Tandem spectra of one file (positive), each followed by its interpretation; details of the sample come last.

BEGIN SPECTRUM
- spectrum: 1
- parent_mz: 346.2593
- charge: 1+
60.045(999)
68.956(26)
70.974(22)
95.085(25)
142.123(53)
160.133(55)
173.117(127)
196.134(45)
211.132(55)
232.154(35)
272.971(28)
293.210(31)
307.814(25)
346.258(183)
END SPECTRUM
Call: Formula candidates: C18H36NO5+, score 0.66. Assuming C18H36NO5+: assigned ions: 173.117 C9H17O3+, 160.133 C8H18NO2+, 142.123 C8H16NO+, 60.045 C2H6NO+. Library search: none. tR 225 s.

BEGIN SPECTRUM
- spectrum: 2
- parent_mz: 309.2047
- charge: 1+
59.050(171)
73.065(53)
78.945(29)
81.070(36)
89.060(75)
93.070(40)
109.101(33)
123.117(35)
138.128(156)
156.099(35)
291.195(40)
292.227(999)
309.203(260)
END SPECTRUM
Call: Fragments with one fitting formula: 138.128 C9H16N+, 89.060 C4H9O2+, 73.065 C4H9O+, 59.050 C3H7O+. Formula: undetermined. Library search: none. tR 225 s.

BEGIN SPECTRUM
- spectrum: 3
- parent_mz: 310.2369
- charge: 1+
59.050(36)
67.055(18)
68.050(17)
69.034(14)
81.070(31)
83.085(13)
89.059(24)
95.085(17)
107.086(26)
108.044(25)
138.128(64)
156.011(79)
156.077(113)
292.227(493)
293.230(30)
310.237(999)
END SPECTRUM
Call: Composition C18H32NO3+; not identified further. A better scan would help confirm this. tR 226 s.
Fragment ions: 59.050 C3H7O+ | 81.070 C6H9+ | 107.086 C8H11+ | 108.044 C6H6NO+ | 138.128 C9H16N+ | 292.227 C18H30NO2+ (H2O lost) | 310.237 precursor

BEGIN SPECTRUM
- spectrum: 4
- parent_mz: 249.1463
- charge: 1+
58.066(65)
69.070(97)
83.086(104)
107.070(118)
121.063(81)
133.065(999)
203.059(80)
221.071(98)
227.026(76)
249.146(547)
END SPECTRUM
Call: Best ion formula, uncertain: C13H22NaO3+. This ion alone may not settle the call. tR 231 s.
Fragment ions: 69.070 C5H9+ | 83.086 C6H11+ | 107.070 C4H11O3+ | 133.065 C9H9O+ | 249.146 precursor

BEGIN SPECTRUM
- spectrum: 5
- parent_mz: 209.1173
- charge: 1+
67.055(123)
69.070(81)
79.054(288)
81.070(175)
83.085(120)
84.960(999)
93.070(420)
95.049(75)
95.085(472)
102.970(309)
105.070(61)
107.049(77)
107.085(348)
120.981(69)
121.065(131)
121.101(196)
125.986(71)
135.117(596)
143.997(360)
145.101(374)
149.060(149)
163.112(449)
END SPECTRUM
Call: Composition C12H17O3+; not identified further. tR 233 s.
Fragment ions: 67.055 C5H7+ | 69.070 C5H9+ | 79.054 C6H7+ | 81.070 C6H9+ | 83.085 C6H11+ | 93.070 C7H9+ | 95.049 C6H7O+ | 95.085 C7H11+ | 105.070 C8H9+ | 107.049 C7H7O+ | 107.085 C8H11+ | 121.065 C8H9O+ (C4H8O2 lost) | 121.101 C9H13+ (C3H4O3 lost) | 135.117 C10H15+ (C2H2O3 lost) | 145.101 C11H13+ (CH2O2 + H2O lost) | 149.060 C9H9O2+ (C3H8O lost) | 163.112 C11H15O+ (CH2O2 lost)

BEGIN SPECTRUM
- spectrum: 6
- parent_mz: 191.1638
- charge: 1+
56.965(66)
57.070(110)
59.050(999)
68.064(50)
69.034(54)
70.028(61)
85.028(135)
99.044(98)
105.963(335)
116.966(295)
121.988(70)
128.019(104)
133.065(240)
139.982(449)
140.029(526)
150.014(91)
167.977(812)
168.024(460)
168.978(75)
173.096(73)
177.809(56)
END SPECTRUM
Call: Likely formula C10H22O3 ([M+H]+, ion C10H23O3+). Much of the strong signal is not assigned to this ion. tR 238 s.

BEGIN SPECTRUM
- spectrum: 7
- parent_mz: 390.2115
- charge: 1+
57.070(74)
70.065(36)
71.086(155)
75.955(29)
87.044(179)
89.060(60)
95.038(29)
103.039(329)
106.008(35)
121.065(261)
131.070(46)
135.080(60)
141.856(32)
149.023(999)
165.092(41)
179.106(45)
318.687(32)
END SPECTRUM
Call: Likely formula C18H28O8 ([M+NH4]+, ion C18H32NO8+). tR 239 s.
Fragment ions: 57.070 C4H9+ | 71.086 C5H11+ | 87.044 C4H7O2+ | 89.060 C4H9O2+ | 103.039 C4H7O3+ | 121.065 C8H9O+ | 131.070 C6H11O3+ | 135.080 C9H11O+ | 149.023 C8H5O3+ | 165.092 C10H13O2+ | 179.106 C11H15O2+
Candidates for C18H28O8 [M+NH4]+, with the chance of each: O=C(O)COCCOCCOCCOCCOCCOc1ccccc1 (0.48) | none of these (0.52)

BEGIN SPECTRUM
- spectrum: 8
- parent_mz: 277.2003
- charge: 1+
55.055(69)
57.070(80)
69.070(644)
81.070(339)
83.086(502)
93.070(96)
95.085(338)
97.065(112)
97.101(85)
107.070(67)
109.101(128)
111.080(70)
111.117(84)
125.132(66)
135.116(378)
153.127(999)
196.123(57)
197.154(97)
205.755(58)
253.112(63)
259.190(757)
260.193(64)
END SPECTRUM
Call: Likely formula C14H28O5 ([M+H]+, ion C14H29O5+). tR 241 s.
Fragment ions: 55.055 C4H7+ | 57.070 C4H9+ | 69.070 C5H9+ | 81.070 C6H9+ | 83.086 C6H11+ | 93.070 C7H9+ | 95.085 C7H11+ | 97.065 C6H9O+ | 97.101 C7H13+ | 107.070 C4H11O3+ | 109.101 C8H13+ | 111.080 C7H11O+ | 111.117 C8H15+ | 125.132 C9H17+ | 135.116 C10H15+ | 197.154 C12H21O2+ (C2H8O3 lost) | 259.190 C14H27O4+ (H2O lost)
Candidates for C14H28O5 [M+H]+, with the chance of each: O=C(CCCCCCCCCO)OCCOCCO (in silico) (0.09) | CCCCCCCC(O)CC(=O)OCCOCCO (in silico) (0.04) | none of these (0.87)

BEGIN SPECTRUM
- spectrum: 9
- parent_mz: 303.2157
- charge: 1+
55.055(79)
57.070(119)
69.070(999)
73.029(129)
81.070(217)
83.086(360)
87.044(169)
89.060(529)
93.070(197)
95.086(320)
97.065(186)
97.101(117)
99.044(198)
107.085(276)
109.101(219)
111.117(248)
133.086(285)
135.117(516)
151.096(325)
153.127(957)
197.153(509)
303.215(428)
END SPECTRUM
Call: Best ion formula, uncertain: C16H31O5+. This ion alone may not settle the call. tR 245 s.
Fragment ions: 55.055 C4H7+ | 57.070 C4H9+ | 69.070 C5H9+ | 73.029 C3H5O2+ | 81.070 C6H9+ | 83.086 C6H11+ | 87.044 C4H7O2+ | 89.060 C4H9O2+ | 93.070 C7H9+ | 95.086 C7H11+ | 97.065 C6H9O+ | 97.101 C7H13+ | 99.044 C5H7O2+ | 107.085 C8H11+ | 109.101 C8H13+ | 111.117 C8H15+ | 133.086 C6H13O3+ | 135.117 C10H15+ | 151.096 C6H15O4+ | 153.127 C10H17O+ | 197.153 C12H21O2+ | 303.215 precursor

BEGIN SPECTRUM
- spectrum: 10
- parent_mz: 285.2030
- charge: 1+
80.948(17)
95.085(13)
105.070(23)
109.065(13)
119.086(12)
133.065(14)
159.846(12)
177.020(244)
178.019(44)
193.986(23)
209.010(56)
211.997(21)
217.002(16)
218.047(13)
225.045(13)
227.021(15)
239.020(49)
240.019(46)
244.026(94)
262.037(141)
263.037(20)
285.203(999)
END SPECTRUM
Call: Composition C14H30NaO4+; not identified further. This ion alone may not settle the call. tR 247 s.

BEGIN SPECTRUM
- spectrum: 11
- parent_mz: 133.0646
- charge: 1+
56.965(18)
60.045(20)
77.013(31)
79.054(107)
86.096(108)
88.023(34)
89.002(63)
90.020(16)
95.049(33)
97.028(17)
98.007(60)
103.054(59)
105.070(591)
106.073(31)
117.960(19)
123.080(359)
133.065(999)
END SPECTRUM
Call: Neutral losses: CO to 105.070, CH2O to 103.054. Fragments with one fitting formula: 105.070 C8H9+, 103.054 C8H7+, 86.096 C5H12N+, 79.054 C6H7+. Often a marker: 86.096 (leucine or isoleucine immonium); isomers are possible. Formula: undetermined. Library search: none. tR 247 s.

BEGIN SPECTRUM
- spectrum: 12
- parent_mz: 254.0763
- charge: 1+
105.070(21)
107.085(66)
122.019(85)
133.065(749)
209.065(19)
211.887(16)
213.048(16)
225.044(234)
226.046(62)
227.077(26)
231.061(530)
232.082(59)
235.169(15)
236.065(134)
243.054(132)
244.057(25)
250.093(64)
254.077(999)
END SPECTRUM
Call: Neutral losses: H2O to 236.065. Formula: undetermined. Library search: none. tR 248 s.

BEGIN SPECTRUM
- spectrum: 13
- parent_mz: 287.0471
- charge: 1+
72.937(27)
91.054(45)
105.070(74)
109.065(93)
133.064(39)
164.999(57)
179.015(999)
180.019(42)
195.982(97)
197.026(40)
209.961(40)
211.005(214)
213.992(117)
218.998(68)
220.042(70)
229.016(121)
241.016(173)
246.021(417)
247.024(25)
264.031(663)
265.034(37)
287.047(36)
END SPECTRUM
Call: Likely iron adduct ion: FeC13H15N2O2+. tR 248 s.

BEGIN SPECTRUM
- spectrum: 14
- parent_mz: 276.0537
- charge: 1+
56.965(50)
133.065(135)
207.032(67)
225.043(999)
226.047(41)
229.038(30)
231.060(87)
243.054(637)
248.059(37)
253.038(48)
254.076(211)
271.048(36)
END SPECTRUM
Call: Reads as siloxane background ion. tR 248 s.

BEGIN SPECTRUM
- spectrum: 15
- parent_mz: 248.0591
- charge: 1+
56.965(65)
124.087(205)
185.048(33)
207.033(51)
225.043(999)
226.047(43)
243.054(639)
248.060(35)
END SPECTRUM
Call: Reads as siloxane background ion. tR 249 s.

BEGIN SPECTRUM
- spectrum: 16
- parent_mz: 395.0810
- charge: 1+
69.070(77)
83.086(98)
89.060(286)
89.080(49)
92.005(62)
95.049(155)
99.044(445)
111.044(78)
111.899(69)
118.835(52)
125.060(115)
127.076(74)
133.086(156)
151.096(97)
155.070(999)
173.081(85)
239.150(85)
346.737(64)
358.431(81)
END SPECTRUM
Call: Formula candidates: C14H19O13+, score 0.81; C19H15N4O4S+, score 0.13. If right, neutral C14H18O13, [M+H]+. Assuming C14H19O13+: fragments: 173.081 C8H13O4+, 155.070 C8H11O3+, 151.096 C6H15O4+, 133.086 C6H13O3+, 127.076 C7H11O2+, 125.060 C7H9O2+, 111.044 C6H7O2+, 99.044 C5H7O2+, 95.049 C6H7O+, 89.060 C4H9O2+, 83.086 C6H11+, 69.070 C5H9+. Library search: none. tR 250 s.

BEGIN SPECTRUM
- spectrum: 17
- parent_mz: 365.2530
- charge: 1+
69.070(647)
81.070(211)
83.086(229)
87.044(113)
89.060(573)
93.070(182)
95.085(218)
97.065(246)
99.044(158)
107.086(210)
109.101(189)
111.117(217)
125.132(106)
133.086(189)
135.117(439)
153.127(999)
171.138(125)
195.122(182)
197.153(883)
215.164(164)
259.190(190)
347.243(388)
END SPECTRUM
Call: [M+H]+ of C18H36O7; a weak lead is O=C(CCCCCCCCCO)OCCOCCOCCOCCO or something close to it. tR 250 s.
Fragment ions: 69.070 C5H9+ | 81.070 C6H9+ | 83.086 C6H11+ | 87.044 C4H7O2+ | 89.060 C4H9O2+ | 93.070 C7H9+ | 95.085 C7H11+ | 97.065 C6H9O+ | 99.044 C5H7O2+ | 107.086 C8H11+ | 109.101 C8H13+ | 111.117 C8H15+ | 125.132 C9H17+ | 133.086 C6H13O3+ | 135.117 C10H15+ | 153.127 C10H17O+ | 171.138 C10H19O2+ | 195.122 C8H19O5+ | 197.153 C12H21O2+ | 215.164 C12H23O3+ | 259.190 C14H27O4+ | 347.243 C18H35O6+ (H2O lost)
Candidates for C18H36O7 [M+H]+, with the chance of each: O=C(CCCCCCCCCO)OCCOCCOCCOCCO (0.32) | none of these (0.68)

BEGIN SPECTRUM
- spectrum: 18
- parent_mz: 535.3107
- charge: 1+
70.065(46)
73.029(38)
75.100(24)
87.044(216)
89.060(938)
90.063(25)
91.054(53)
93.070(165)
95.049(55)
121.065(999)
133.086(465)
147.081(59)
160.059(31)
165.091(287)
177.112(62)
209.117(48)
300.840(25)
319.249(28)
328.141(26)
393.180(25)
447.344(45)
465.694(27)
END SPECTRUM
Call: Likely OCCOCCOCCOCCOCCOCCOCCOCCOCCOCCOc1ccccc1 (C26H46O11, [M+H]+). Class: Phenol ethers. tR 251 s.
Fragment ions: 87.044 C4H7O2+ | 89.060 C4H9O2+ (*CCOCCO) | 91.054 C7H7+ | 93.070 C7H9+ | 95.049 C6H7O+ (*Oc1ccccc1) | 121.065 C8H9O+ (*CCOc1ccccc1) | 133.086 C6H13O3+ (*CCOCCOCCO) | 147.081 C10H11O+ | 165.091 C10H13O2+ (*CCOCCOc1ccccc1) | 177.112 C8H17O4+ (*CCOCCOCCOCCO) | 209.117 C12H17O3+ (*CCOCCOCCOc1ccccc1)
Candidates for C26H46O11 [M+H]+, with the chance of each: OCCOCCOCCOCCOCCOCCOCCOCCOCCOCCOc1ccccc1 (0.71) | none of these (0.29)

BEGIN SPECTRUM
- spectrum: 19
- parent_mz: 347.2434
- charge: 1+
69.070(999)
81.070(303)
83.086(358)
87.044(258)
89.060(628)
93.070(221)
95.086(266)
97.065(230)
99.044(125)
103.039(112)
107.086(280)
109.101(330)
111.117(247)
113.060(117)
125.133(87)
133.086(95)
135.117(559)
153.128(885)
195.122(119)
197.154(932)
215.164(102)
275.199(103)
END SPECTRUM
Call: Likely formula C18H34O6 ([M+H]+, ion C18H35O6+). A better scan would help confirm this. tR 251 s.
Fragment ions: 69.070 C5H9+ | 81.070 C6H9+ | 83.086 C6H11+ | 87.044 C4H7O2+ | 89.060 C4H9O2+ | 93.070 C7H9+ | 95.086 C7H11+ | 97.065 C6H9O+ | 99.044 C5H7O2+ | 103.039 C4H7O3+ | 107.086 C8H11+ | 109.101 C8H13+ | 111.117 C8H15+ | 113.060 C6H9O2+ | 125.133 C9H17+ | 133.086 C6H13O3+ | 135.117 C10H15+ | 153.128 C10H17O+ | 195.122 C8H19O5+ | 197.154 C12H21O2+ | 215.164 C12H23O3+ | 275.199 C18H27O2+ (H8O4 lost)
Candidates for C18H34O6 [M+H]+, with the chance of each: Phloionic acid, O=C(O)CCCCCCCC(O)C(O)CCCCCCCC(=O)O (0.26) | none of these (0.74)

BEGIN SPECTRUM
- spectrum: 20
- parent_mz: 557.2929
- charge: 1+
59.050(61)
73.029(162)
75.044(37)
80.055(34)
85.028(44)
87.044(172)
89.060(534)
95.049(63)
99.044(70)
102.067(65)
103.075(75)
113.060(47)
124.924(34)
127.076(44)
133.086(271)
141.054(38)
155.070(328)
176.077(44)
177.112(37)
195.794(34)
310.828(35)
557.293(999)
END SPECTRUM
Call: Tentatively OCCOCCOCCOCCOCCOCCOCCOCCOCCOCCOc1ccccc1 (C26H46O11, [M+Na]+). This ion alone may not settle the call. tR 252 s.
Fragment ions: 59.050 C3H7O+ | 73.029 C3H5O2+ | 75.044 C3H7O2+ | 85.028 C4H5O2+ | 87.044 C4H7O2+ | 89.060 C4H9O2+ | 95.049 C6H7O+ | 99.044 C5H7O2+ | 103.075 C5H11O2+ | 113.060 C6H9O2+ | 127.076 C7H11O2+ | 133.086 C6H13O3+ | 141.054 C7H9O3+ | 155.070 C8H11O3+ | 177.112 C8H17O4+ | 557.293 precursor

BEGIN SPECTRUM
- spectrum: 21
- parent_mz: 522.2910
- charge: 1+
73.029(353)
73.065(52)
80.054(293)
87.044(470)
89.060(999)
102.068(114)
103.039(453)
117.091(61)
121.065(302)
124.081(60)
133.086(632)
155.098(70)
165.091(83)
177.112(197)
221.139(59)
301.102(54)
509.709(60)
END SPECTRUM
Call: Best ion formula, uncertain: C24H44NO11+. tR 252 s.
Fragment ions: 73.029 C3H5O2+ | 73.065 C4H9O+ | 87.044 C4H7O2+ | 89.060 C4H9O2+ | 103.039 C4H7O3+ | 117.091 C6H13O2+ | 121.065 C8H9O+ | 133.086 C6H13O3+ | 165.091 C10H13O2+ | 177.112 C8H17O4+ | 221.139 C10H21O5+

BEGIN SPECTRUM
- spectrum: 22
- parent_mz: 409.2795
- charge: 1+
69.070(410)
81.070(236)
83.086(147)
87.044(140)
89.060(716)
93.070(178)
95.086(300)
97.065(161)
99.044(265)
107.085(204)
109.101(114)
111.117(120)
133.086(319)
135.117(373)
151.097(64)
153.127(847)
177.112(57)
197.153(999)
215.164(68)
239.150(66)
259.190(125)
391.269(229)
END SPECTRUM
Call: [M+H]+ of C20H40O8; a weak lead is CCCCCCCC(=O)OCCOCCOCCOCCOCCOCCO or something close to it. tR 254 s.
Fragment ions: 69.070 C5H9+ | 81.070 C6H9+ | 83.086 C6H11+ | 87.044 C4H7O2+ | 89.060 C4H9O2+ | 93.070 C7H9+ | 95.086 C7H11+ | 97.065 C6H9O+ | 99.044 C5H7O2+ | 107.085 C8H11+ | 109.101 C8H13+ | 111.117 C8H15+ | 133.086 C6H13O3+ | 135.117 C10H15+ | 151.097 C6H15O4+ | 153.127 C10H17O+ | 177.112 C8H17O4+ | 197.153 C12H21O2+ | 215.164 C12H23O3+ | 239.150 C10H23O6+ | 259.190 C14H27O4+ | 391.269 C20H39O7+ (H2O lost)

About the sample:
Organism: Homo sapiens
Mass spectrometer: Q Exactive
Preparation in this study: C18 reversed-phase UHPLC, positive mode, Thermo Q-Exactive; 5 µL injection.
Time: 12:00
Method: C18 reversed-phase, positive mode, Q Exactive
Dataset: SEED - - part 1 Jan 2018
MassIVE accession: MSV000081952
